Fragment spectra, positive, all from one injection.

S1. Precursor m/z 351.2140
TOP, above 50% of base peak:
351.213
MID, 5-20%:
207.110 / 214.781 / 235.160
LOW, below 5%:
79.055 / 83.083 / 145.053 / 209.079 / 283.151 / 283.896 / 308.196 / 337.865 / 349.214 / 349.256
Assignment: Ion formula C18H32NaO5+; adduct and structure open. Another ion of the same compound would help confirm this. Elutes at 4.2 min.

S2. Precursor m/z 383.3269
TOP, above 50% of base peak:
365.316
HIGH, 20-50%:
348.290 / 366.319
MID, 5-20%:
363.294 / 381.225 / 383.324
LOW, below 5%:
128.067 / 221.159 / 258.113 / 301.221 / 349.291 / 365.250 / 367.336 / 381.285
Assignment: Tentative composition C22H43N2O3+. This scan alone may not settle the call. Elutes at 4.2 min.
Peak assignments: 348.290 C22H38NO2+ (H2O + NH3 lost) | 365.316 C22H41N2O2+ (H2O lost) | 383.324 precursor

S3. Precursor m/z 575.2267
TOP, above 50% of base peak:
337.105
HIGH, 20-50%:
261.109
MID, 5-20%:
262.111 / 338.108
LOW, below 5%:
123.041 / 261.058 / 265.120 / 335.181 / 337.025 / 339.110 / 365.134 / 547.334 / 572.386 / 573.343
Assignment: Tentative composition C31H36NaO9+. Elutes at 3.9 min.
Peak assignments: 261.109 C13H18NaO4+ | 337.105 C18H18NaO5+

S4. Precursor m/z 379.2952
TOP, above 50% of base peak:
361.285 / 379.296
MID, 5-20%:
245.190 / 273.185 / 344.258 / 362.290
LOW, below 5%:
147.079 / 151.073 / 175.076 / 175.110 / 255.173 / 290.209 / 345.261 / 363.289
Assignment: Tentative composition C22H39N2O3+. This scan alone may not settle the call. Elutes at 4.1 min.
Peak assignments: 147.079 C10H11O+ | 245.190 C17H25O+ | 344.258 C22H34NO2+ (H2O + NH3 lost) | 361.285 C22H37N2O2+ (H2O lost) | 379.296 precursor

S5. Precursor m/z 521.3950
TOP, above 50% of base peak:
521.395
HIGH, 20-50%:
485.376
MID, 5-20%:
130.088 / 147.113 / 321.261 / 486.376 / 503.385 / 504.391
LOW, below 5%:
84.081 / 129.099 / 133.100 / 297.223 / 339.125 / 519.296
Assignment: Ion formula C30H53N2O5+; adduct and structure open. This scan alone may not settle the call. Elutes at 4.0 min.

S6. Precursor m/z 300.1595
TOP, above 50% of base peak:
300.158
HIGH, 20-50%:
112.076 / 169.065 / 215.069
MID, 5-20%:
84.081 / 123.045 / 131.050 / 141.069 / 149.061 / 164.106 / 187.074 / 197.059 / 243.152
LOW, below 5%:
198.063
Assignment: Tentatively O=C(C=CC=CC=Cc1ccc(O)c(O)c1)N1CCCCC1 (C18H21NO3, [M+H]+). Elutes at 4.1 min.
Peak assignments: 84.081 C5H10N+ | 112.076 C6H10NO+ | 123.045 C7H7O2+ | 141.069 C11H9+ | 164.106 C10H14NO+ | 169.065 C12H9O+ | 187.074 C12H11O2+ | 197.059 C13H9O2+ | 215.069 C13H11O3+ (C5H11N lost) | 300.158 precursor
Structure candidates for C18H21NO3 [M+H]+, most likely first: O=C(C=CC=CC=Cc1ccc(O)c(O)c1)N1CCCCC1, p=51% | none of these, p=49%

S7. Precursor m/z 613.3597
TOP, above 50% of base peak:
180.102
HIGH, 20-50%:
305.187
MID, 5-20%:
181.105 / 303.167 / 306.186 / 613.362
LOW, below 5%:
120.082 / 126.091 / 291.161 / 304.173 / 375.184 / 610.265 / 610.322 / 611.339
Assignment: Tentative composition C33H49N4O7+. Elutes at 3.9 min.
Peak assignments: 180.102 C10H14NO2+ | 613.362 precursor

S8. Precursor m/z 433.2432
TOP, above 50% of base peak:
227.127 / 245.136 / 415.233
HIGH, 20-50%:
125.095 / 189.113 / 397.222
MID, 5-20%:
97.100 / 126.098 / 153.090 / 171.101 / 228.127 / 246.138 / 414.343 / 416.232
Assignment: Tentative composition C21H37O9+. This scan alone may not settle the call. Elutes at 4.2 min.

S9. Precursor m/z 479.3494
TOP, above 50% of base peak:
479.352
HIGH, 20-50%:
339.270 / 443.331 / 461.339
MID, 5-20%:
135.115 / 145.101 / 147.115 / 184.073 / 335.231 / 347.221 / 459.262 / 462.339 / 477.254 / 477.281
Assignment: Losses from the precursor: H2O to 461.339. Fragments with one fitting formula: 145.101 C11H13+. Elutes at 4.1 min.

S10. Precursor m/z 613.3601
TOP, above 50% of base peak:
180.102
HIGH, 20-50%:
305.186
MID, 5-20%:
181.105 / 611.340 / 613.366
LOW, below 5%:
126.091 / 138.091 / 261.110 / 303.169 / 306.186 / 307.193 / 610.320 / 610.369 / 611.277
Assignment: C33H49N4O7+; most likely C33H48N4O7 as [M+H]+. No structure assigned. Elutes at 4.0 min.
Peak assignments: 180.102 C10H14NO2+ | 305.186 C17H25N2O3+

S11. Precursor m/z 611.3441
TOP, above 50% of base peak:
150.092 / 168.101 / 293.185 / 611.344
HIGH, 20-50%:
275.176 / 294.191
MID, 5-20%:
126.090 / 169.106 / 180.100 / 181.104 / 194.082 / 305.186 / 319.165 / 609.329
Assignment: C33H47N4O7+; most likely C33H46N4O7 as [M+H]+. No structure assigned. Likely class: Tetrapyrroles and derivatives. This scan alone may not settle the call. Elutes at 4.1 min.
Peak assignments: 126.090 C7H12NO+ | 168.101 C9H14NO2+ | 180.100 C8H12N4O+• | 194.082 C10H12NO3+ | 293.185 C16H25N2O3+ | 305.186 C17H25N2O3+ | 319.165 C17H23N2O4+ | 611.344 precursor

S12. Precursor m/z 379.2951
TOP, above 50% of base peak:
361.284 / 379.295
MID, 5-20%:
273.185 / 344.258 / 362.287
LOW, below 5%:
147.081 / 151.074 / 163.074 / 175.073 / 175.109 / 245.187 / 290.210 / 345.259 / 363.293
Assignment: C22H39N2O3+; most likely C22H38N2O3 as [M+H]+. No structure assigned. Elutes at 4.1 min.
Peak assignments: 147.081 C10H11O+ | 163.074 C10H11O2+ | 344.258 C22H34NO2+ (H2O + NH3 lost) | 361.284 C22H37N2O2+ (H2O lost) | 379.295 precursor

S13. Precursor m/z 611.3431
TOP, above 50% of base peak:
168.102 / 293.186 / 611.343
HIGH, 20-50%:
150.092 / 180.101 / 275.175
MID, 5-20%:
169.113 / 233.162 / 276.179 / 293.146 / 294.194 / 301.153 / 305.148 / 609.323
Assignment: C33H47N4O7+; most likely C33H46N4O7 as [M+H]+. No structure assigned. Elutes at 4.1 min.
Peak assignments: 168.102 C9H14NO2+ | 180.101 C10H14NO2+ | 275.175 C16H23N2O2+ | 293.186 C16H25N2O3+ | 294.194 C16H26N2O3+• | 611.343 precursor

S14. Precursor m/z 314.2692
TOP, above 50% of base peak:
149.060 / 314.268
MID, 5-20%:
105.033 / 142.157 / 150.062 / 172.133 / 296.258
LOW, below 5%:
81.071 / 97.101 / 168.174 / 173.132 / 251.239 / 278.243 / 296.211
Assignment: Ion formula C18H36NO3+; adduct and structure open. This scan alone may not settle the call. Elutes at 4.2 min.

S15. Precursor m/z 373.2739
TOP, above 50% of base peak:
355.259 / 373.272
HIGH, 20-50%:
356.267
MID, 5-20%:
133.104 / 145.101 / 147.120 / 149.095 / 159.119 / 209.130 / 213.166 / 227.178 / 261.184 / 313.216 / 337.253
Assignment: Ion formula C24H37O3+; adduct and structure open. Elutes at 4.0 min.

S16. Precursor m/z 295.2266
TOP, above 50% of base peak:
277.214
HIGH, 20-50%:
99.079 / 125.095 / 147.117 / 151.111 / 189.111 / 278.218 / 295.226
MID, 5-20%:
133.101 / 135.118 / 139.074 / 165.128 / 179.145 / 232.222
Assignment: Ion formula C18H31O3+; adduct and structure open. Elutes at 4.0 min.

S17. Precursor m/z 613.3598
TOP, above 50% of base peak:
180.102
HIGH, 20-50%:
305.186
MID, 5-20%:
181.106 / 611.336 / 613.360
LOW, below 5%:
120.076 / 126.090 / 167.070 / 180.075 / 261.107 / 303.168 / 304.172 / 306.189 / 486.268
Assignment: Tentative composition C33H49N4O7+. Elutes at 3.9 min.
Peak assignments: 180.102 C10H14NO2+ | 305.186 C17H25N2O3+ | 613.360 precursor

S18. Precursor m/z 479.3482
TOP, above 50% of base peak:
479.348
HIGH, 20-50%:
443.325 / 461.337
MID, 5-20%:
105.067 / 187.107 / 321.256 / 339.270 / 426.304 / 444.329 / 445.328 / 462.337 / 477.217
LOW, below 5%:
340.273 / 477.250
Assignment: Ion formula C27H47N2O5+; adduct and structure open. This scan alone may not settle the call. Elutes at 4.1 min.
Peak assignments: 187.107 C8H15N2O3+ | 321.256 C24H33+ | 443.325 C27H43N2O3+ (2 H2O lost) | 461.337 C27H45N2O4+ (H2O lost) | 479.348 precursor
Structure candidates for C27H46N2O5 [M+H]+, most likely first: CC(CCC(=O)NCCC(=O)NO)C1CCC2C3C(O)CC4CC(O)CCC4(C)C3CCC12C, p=15% | CC(NC(=O)CCC(C)C1CCC2C3C(O)CC4CC(O)CCC4(C)C3CCC12C)C(=O)NO, p=11% | CC(CCC(=O)NC(CO)C(N)=O)C1CCC2C3CCC4CC(O)CCC4(C)C3CC(O)C12C (in silico), p=3% | none of these, p=71%

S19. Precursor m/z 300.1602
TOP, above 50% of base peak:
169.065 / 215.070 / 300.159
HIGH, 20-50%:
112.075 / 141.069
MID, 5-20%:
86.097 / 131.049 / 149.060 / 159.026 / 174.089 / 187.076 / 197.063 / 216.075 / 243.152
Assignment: Tentatively O=C(C=CC=CC=Cc1ccc(O)c(O)c1)N1CCCCC1 (C18H21NO3, [M+H]+). Elutes at 4.1 min.
Peak assignments: 86.097 C5H12N+ | 112.075 C6H10NO+ | 131.049 C9H7O+ | 141.069 C11H9+ | 149.060 C9H9O2+ | 169.065 C12H9O+ | 187.076 C12H11O2+ | 215.070 C13H11O3+ (C5H11N lost) | 300.159 precursor
Structure candidates for C18H21NO3 [M+H]+, most likely first: O=C(C=CC=CC=Cc1ccc(O)c(O)c1)N1CCCCC1, p=64% | none of these, p=36%

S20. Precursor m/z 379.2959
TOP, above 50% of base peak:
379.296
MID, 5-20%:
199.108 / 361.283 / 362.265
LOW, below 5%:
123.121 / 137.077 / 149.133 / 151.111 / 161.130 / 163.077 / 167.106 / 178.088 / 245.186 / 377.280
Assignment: Tentative composition C22H39N2O3+. This scan alone may not settle the call. Elutes at 4.1 min.

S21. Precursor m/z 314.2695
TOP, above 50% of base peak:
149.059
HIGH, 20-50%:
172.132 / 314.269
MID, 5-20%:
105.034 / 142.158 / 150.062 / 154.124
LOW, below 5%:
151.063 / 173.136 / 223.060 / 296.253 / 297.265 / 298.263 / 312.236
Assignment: C18H36NO3+; most likely C18H35NO3 as [M+H]+. No structure assigned. Elutes at 4.2 min.

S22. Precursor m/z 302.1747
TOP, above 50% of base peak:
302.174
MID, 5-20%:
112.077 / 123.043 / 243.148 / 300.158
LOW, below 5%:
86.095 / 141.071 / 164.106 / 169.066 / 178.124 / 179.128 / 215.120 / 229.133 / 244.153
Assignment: Tentative composition C18H24NO3+. This scan alone may not settle the call. Elutes at 4.1 min.

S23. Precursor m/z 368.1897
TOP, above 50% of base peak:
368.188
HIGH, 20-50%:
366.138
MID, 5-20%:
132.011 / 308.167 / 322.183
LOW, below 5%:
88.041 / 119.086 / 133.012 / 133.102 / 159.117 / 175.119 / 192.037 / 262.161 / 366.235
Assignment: Losses from the precursor: CH2O2 to 322.183, C2H4O2 to 308.167. Fragments with one fitting formula: 159.117 C12H15+. Elutes at 4.2 min.

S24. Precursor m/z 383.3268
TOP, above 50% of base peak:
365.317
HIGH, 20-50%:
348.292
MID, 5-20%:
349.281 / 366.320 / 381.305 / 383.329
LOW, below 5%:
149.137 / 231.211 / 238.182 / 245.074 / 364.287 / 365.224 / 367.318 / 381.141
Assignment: Tentative composition C22H43N2O3+. This scan alone may not settle the call. Elutes at 4.2 min.

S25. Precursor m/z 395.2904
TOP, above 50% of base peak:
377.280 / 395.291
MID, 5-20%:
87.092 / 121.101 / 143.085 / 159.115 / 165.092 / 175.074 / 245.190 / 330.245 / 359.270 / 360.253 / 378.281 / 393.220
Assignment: C22H39N2O4+; most likely C22H38N2O4 as [M+H]+. No structure assigned. This scan alone may not settle the call. Elutes at 4.1 min.
Peak assignments: 87.092 C4H11N2+ | 121.101 C9H13+ | 143.085 C11H11+ | 175.074 C11H11O2+ | 245.190 C17H25O+ | 360.253 C22H34NO3+ (H2O + NH3 lost) | 377.280 C22H37N2O3+ (H2O lost) | 395.291 precursor

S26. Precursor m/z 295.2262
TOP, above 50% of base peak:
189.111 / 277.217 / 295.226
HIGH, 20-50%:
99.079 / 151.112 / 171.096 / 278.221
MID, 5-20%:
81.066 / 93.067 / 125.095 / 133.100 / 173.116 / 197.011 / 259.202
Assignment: Ion formula C18H31O3+; adduct and structure open. Elutes at 4.0 min.

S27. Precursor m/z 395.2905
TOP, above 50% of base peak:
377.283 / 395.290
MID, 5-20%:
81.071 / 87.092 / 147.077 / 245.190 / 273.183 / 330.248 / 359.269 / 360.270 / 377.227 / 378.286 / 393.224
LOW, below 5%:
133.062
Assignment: C22H39N2O4+; most likely C22H38N2O4 as [M+H]+. No structure assigned. Elutes at 4.0 min.

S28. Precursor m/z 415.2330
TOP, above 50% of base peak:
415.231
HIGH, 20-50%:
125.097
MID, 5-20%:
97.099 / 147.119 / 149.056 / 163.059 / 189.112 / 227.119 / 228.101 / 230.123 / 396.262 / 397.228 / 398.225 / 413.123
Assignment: Ion formula C21H35O8+; adduct and structure open. This scan alone may not settle the call. Elutes at 4.2 min.

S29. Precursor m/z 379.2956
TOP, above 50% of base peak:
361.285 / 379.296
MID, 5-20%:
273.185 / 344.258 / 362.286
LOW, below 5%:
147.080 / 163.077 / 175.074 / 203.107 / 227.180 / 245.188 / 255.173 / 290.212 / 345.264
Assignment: C22H39N2O3+; most likely C22H38N2O3 as [M+H]+. No structure assigned. Elutes at 4.2 min.
Peak assignments: 147.080 C10H11O+ | 245.188 C17H25O+ | 344.258 C22H34NO2+ (H2O + NH3 lost) | 361.285 C22H37N2O2+ (H2O lost) | 379.296 precursor

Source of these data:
Organism or sample type: Homo sapiens
Acquired on: maXis
Material: feces
Project: Danone fermentation study
Tags: fecal, fermentation, fermented foods
